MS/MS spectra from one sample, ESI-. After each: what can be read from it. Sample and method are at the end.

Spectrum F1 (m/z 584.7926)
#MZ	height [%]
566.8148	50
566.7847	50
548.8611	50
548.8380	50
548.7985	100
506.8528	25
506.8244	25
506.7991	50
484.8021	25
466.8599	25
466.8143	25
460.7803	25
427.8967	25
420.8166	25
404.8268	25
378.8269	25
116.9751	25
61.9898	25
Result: Reads as inorganic or metal-containing ion. (p = 0.65) The spectrum may be mixed. RT = 9.8 min

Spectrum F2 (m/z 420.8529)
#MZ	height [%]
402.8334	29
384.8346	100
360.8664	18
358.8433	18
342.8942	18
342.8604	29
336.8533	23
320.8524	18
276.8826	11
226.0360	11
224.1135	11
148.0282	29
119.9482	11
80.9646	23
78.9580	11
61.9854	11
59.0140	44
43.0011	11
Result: Reads as inorganic or metal-containing ion. (p = 0.65). RT = 9.8 min

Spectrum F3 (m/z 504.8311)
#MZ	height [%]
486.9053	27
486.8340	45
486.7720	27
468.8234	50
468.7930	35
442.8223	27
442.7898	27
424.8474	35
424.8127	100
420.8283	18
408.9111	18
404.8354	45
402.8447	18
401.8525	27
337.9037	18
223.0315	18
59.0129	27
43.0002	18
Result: Reads as inorganic or metal-containing ion. (p = 0.65) The spectrum may be mixed. RT = 9.9 min

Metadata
Organism: Homo sapiens
Instrument: ABI Sciex 6600 TripleTOF
Preparation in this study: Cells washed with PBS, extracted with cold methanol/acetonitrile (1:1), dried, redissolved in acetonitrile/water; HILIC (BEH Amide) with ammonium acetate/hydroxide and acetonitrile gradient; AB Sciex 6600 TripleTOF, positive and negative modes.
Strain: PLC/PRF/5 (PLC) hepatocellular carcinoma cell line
Genotype: wild type
Material: Cultured cells
Sample: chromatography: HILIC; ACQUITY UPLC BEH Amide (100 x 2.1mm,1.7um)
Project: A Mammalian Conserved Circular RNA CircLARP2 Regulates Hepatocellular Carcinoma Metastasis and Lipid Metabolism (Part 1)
